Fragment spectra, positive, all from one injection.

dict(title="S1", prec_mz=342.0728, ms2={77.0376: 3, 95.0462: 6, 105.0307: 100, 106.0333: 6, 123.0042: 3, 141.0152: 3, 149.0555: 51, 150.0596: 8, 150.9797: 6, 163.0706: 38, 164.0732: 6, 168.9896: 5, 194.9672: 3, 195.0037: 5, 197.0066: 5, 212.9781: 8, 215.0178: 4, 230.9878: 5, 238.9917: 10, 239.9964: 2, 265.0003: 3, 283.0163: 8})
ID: No confident match or formula. It comes off at 6.1 min.

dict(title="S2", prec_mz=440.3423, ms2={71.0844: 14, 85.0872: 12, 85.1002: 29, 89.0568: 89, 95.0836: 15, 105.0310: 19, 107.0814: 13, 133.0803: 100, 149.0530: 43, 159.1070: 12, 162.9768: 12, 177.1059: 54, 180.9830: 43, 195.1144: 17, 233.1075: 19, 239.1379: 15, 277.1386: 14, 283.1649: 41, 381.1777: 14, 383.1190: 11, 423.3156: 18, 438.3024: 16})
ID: Neutral losses: NH3 to 423.3156. Low-mass fragments fit 85.1002 C6H13+, 71.0844 C5H11+. It comes off at 6.4 min.

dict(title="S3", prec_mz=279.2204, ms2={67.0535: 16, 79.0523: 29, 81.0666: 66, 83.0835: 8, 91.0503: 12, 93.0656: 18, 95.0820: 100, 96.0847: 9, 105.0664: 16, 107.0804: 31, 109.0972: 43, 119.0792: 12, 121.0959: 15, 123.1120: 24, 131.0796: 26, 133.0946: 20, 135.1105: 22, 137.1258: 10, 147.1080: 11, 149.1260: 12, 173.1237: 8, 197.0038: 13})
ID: Not annotated. It comes off at 6.5 min.

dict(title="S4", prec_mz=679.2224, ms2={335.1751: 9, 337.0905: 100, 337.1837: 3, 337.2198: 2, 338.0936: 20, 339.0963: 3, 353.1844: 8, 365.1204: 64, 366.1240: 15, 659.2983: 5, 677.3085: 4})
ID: Ranked ion formulas (unconfirmed): C27H39N2O18+ (88% of fragment height). It comes off at 6.6 min.

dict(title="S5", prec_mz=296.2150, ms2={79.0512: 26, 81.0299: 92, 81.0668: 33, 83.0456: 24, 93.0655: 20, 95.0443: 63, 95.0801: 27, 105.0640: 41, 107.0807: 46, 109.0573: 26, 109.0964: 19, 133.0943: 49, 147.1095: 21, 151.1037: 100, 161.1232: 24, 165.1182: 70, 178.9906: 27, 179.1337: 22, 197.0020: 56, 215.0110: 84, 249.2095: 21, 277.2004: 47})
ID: Unknown. It comes off at 6.8 min.

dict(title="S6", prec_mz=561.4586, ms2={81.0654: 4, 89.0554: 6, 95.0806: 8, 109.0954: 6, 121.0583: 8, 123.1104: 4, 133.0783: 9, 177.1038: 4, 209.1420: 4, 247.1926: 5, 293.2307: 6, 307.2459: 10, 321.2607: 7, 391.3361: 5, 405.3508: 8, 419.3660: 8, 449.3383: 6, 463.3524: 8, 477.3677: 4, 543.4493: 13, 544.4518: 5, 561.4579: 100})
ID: Neutral losses: H2O to 543.4493. It comes off at 6.9 min.

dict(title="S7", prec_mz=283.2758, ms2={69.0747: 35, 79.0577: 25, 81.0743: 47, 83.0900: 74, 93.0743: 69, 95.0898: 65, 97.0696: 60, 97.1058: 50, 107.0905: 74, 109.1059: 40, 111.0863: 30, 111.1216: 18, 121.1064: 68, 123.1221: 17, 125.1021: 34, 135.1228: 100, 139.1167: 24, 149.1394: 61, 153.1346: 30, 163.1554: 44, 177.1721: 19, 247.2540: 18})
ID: Neutral losses: 2 H2O to 247.2540. It comes off at 7.2 min.

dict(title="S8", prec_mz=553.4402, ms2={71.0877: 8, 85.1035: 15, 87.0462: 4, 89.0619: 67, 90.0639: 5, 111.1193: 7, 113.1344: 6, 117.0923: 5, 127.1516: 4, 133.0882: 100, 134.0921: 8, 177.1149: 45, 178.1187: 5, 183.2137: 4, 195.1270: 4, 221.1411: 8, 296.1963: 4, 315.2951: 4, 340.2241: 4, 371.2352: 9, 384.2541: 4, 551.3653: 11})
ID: Best ion formula, uncertain: C28H61N2O8+. Another ion of the same compound would help confirm this. Confidence 0.78. It comes off at 7.3 min.
Annotated peaks: 113.1344 C8H17+; 117.0923 C6H13O2+; 371.2352 C15H35N2O8+ (C13H26 lost)

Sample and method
Species: Homo sapiens
Mass spectrometer: maXis
Preparation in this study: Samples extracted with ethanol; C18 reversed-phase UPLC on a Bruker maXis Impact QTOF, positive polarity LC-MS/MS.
Method: C18 RP-UPLC maXis Impact positive mode
Material: feces
Clinical group: healthy late preterm infant
